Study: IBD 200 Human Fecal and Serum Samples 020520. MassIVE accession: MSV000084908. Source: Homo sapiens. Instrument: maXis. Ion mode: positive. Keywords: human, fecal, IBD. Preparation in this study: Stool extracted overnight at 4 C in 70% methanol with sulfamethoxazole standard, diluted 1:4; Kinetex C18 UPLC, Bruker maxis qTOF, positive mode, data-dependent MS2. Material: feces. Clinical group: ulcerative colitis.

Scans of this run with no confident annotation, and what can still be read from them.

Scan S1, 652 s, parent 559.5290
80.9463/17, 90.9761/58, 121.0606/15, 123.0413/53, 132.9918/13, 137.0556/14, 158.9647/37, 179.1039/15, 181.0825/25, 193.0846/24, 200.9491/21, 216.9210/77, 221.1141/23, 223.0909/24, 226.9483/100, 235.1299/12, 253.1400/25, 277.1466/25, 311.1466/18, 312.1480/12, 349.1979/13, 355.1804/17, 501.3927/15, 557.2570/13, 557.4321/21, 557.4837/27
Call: Reads as inorganic or metal-containing ion. A better scan would help confirm this. Estimated probability 0.72.

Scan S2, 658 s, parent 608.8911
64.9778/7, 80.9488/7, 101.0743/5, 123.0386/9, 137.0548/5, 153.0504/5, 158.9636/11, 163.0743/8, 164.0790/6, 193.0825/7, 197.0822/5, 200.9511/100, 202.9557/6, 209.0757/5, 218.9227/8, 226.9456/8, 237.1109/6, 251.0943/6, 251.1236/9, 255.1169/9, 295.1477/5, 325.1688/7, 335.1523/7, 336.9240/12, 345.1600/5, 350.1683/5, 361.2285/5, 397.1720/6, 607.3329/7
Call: Reads as inorganic or metal-containing ion. A better scan would help confirm this. Estimated probability 0.77.

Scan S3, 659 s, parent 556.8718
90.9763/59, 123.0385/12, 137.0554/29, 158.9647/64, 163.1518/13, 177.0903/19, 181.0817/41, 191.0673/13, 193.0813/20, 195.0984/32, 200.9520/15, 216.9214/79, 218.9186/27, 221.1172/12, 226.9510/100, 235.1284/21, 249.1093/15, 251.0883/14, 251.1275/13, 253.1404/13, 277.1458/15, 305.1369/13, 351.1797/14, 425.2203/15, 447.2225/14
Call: Reads as inorganic or metal-containing ion. A better scan would help confirm this. Estimated probability 0.65.
